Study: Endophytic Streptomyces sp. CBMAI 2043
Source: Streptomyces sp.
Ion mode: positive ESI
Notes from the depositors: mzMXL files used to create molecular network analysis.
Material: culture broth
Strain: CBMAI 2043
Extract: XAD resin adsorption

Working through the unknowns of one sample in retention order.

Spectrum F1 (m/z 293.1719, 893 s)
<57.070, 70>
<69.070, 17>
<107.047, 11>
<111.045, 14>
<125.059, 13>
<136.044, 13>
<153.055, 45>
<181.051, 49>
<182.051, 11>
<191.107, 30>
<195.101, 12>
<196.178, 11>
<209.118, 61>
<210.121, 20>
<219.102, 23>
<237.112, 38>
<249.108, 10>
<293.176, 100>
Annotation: Mass differences fit C4H8 to 237.112. Small ions: 111.045 C6H7O2+, 69.070 C5H9+, 57.070 C4H9+.

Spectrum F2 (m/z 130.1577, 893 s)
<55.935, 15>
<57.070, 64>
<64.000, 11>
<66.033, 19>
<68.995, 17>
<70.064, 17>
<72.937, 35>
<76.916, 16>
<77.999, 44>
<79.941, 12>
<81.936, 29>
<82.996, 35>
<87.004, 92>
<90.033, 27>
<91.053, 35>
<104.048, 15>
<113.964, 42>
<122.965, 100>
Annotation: Tentative composition C8H20N+. Some main peaks are unassigned, so the spectrum may be mixed.

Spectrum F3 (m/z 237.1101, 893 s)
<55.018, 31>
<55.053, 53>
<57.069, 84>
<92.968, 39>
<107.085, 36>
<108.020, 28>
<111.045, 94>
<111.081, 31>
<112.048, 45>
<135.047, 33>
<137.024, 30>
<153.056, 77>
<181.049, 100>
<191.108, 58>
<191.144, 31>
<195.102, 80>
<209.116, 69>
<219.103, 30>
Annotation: Composition C13H17O4+; not identified further.

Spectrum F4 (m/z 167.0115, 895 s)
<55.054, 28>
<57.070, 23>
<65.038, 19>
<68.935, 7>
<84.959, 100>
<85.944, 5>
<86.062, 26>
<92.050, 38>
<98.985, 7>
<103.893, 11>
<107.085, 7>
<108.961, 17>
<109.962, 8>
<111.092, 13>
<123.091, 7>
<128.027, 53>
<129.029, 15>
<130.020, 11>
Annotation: Small ions: 92.050 C6H6N+, 55.054 C4H7+.

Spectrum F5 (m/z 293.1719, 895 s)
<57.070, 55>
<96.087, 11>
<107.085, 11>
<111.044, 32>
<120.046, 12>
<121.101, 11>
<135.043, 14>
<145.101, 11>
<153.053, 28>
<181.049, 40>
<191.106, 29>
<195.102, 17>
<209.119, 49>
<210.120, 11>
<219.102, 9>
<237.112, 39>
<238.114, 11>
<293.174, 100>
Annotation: Mass differences fit C4H8 to 237.112. Small ions: 121.101 C9H13+, 107.085 C8H11+, 57.070 C4H9+. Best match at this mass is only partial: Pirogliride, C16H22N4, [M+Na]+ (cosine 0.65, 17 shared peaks).

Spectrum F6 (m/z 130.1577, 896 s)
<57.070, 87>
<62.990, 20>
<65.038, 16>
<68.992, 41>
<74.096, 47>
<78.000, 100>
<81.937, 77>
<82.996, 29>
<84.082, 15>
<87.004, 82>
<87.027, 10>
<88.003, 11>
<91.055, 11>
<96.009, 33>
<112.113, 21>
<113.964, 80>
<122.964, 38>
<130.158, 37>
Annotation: Tentative composition C8H20N+. Some main peaks are unassigned, so the spectrum may be mixed.

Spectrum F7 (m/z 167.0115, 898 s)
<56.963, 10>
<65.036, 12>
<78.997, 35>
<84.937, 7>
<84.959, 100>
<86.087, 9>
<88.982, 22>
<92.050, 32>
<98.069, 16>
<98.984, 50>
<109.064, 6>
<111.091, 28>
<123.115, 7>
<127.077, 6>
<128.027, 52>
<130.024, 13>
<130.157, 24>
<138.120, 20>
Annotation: Unassigned.

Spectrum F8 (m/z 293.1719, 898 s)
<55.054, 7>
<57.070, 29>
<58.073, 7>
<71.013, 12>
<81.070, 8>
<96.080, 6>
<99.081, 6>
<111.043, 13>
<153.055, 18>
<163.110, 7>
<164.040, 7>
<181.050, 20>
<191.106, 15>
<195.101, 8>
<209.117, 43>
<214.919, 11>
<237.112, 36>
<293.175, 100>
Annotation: Mass differences fit C4H8 to 237.112. Small ions: 99.081 C6H11O+, 81.070 C6H9+, 71.013 C3H3O2+, 57.070 C4H9+, 55.054 C4H7+. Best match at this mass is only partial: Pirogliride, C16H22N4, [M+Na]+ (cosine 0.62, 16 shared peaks).

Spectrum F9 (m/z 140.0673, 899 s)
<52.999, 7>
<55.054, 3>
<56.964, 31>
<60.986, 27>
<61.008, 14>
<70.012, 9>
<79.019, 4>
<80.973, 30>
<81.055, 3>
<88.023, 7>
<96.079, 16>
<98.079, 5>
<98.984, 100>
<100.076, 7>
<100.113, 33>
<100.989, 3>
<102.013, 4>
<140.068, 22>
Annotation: Tentative composition C5H11NNaO2+. The call may need more than this one scan. Some main peaks are unassigned, so the spectrum may be mixed.

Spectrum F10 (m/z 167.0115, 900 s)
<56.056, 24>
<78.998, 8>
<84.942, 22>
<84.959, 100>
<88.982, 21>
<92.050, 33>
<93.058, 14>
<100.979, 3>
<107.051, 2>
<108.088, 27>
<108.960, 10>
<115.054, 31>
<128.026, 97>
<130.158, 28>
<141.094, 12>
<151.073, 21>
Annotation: No confident match or formula.

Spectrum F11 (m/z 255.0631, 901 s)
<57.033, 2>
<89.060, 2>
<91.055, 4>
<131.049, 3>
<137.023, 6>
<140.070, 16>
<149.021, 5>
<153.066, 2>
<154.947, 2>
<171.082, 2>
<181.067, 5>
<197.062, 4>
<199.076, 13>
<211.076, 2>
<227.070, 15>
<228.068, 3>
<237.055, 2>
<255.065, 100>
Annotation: Composition C15H11O4+; not identified further. Confidence 1.00.
Chance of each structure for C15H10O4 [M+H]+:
Daidzein, O=c1c(-c2ccc(O)cc2)coc2cc(O)ccc12, p=0.25
Hispidol, O=C1C(=Cc2ccc(O)cc2)Oc2cc(O)ccc21, p=0.05
6-hydroxy-2-phenylchromene-3,4-dione, O=C1C(=O)C(c2ccccc2)Oc2ccc(O)cc21, p=0.03
something else, p=0.67
Annotated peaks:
57.033 C3H5O+ (loss of C12H6O3)
91.055 C7H7+ (loss of C8H4O4)
131.049 C9H7O+ (loss of C6H4O3)
137.023 C7H5O3+ (loss of C8H6O)
199.076 C13H11O2+ (loss of C2O2)
211.076 C14H11O2+ (loss of CO2)
227.070 C14H11O3+ (loss of CO)
237.055 C15H9O3+ (loss of H2O)
255.065 precursor

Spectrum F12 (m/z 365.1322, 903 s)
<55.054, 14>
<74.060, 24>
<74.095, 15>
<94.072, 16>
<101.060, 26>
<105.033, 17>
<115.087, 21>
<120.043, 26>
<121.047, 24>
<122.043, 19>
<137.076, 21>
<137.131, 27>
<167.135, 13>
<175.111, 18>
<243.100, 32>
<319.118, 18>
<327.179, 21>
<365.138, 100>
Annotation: Small ions: 115.087 C5H11N2O+, 74.060 C3H8NO+, 55.054 C4H7+.

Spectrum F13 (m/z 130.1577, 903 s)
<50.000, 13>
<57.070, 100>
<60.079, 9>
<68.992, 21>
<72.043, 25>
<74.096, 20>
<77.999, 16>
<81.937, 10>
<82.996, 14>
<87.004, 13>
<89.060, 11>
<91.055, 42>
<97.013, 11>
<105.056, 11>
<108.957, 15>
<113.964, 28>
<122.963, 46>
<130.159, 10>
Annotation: Tentative composition C8H20N+. Some main peaks are unassigned, so the spectrum may be mixed.

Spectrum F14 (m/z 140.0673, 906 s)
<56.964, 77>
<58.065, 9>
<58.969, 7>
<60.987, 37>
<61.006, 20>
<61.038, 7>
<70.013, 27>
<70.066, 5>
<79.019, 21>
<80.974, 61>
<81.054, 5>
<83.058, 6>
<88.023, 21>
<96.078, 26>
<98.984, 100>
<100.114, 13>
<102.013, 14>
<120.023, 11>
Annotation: Mass differences fit CO2 to 96.078. Small ions: 70.066 C4H8N+, 58.065 C3H8N+.

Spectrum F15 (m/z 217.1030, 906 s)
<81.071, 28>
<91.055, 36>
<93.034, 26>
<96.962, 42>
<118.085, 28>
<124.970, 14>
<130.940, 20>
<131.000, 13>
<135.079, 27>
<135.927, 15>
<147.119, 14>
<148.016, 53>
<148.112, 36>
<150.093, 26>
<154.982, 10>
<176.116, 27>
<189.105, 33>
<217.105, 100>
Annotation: Small ions: 81.071 C6H9+.

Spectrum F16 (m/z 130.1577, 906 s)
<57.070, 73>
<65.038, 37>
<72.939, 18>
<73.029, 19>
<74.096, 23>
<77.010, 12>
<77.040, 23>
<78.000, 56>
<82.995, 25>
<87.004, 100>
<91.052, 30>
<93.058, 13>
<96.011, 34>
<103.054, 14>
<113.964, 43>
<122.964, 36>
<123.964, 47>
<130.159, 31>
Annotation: Tentative composition C8H20N+. Some main peaks are unassigned, so the spectrum may be mixed.

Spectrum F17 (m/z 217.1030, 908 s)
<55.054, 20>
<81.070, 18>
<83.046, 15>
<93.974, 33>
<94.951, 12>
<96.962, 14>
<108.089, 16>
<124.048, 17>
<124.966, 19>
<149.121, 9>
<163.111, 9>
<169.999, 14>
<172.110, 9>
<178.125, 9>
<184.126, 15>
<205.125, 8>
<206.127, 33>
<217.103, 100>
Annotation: Small ions: 81.070 C6H9+, 55.054 C4H7+.

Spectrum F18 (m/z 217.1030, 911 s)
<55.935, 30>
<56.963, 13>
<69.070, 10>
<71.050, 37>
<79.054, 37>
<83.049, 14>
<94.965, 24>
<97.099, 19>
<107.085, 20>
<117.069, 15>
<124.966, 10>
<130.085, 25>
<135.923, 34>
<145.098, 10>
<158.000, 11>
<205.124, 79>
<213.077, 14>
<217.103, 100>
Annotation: Small ions: 107.085 C8H11+, 79.054 C6H7+.

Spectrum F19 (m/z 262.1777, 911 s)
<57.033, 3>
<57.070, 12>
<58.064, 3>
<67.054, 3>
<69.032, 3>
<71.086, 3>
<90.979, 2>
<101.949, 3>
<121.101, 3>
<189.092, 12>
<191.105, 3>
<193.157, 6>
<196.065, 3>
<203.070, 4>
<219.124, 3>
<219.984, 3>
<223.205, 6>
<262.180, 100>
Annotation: Tentative composition C16H24NO2+. Confidence 0.89.
Annotated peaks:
57.033 C3H5O+
57.070 C4H9+
58.064 C3H8N+
67.054 C5H7+ (loss of C11H17NO2)
71.086 C5H11+ (loss of C11H13NO2)
121.101 C9H13+ (loss of C7H11NO2)
189.092 C12H13O2+ (loss of C4H11N)
219.124 C13H17NO2+•
262.180 precursor

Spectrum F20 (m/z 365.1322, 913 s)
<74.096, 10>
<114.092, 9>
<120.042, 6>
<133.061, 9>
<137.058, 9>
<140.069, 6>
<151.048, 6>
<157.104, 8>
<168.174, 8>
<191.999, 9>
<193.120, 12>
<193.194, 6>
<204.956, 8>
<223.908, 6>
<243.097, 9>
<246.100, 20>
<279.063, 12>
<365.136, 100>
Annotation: Small ions: 74.096 C4H12N+.

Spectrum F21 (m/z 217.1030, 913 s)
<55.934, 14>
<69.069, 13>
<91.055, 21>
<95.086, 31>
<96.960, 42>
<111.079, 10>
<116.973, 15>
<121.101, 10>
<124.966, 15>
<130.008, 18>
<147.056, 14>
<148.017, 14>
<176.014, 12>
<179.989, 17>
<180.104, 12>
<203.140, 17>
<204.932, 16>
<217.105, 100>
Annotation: Small ions: 95.086 C7H11+, 91.055 C7H7+. Possible markers: 91.055 (benzyl or tropylium).

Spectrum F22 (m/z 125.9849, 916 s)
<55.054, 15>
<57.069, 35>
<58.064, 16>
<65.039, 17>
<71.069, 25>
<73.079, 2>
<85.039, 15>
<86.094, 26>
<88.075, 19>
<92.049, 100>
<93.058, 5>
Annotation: No annotation.

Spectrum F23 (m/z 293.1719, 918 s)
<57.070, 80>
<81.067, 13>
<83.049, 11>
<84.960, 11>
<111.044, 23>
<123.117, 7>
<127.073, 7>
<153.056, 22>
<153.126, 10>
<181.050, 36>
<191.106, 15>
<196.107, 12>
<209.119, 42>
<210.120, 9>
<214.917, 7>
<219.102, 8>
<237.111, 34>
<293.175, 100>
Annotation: Tentative composition C17H25O4+. This scan alone may not settle the call.

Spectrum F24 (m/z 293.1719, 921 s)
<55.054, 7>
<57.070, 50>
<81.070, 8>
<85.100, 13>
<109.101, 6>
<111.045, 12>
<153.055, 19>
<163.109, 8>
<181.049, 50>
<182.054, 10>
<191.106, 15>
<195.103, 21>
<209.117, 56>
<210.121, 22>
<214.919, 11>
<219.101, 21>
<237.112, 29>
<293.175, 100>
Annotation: Tentative composition C17H25O4+. This scan alone may not settle the call. Confidence 0.82.
Annotated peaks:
55.054 C4H7+
57.070 C4H9+
81.070 C6H9+
109.101 C8H13+ (loss of C9H12O4)
111.045 C6H7O2+ (loss of C11H18O2)
153.055 C8H9O3+ (loss of C9H16O)
181.049 C9H9O4+ (loss of C8H16)
191.106 C12H15O2+ (loss of C5H10O2)
209.117 C12H17O3+ (loss of C5H8O)
219.101 C13H15O3+ (loss of C4H10O)
237.112 C13H17O4+ (loss of C4H8)
293.175 precursor

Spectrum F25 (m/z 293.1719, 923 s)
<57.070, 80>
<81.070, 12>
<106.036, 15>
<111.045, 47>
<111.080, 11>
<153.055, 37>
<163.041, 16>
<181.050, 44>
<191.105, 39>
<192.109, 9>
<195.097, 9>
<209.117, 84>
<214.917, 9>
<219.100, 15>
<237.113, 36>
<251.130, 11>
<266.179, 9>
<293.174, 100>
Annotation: Tentative composition C17H25O4+. This scan alone may not settle the call. Confidence 0.82.
Annotated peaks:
57.070 C4H9+
81.070 C6H9+
111.045 C6H7O2+ (loss of C11H18O2)
111.080 C7H11O+ (loss of C10H14O3)
153.055 C8H9O3+ (loss of C9H16O)
181.050 C9H9O4+ (loss of C8H16)
209.117 C12H17O3+ (loss of C5H8O)
237.113 C13H17O4+ (loss of C4H8)
293.174 precursor
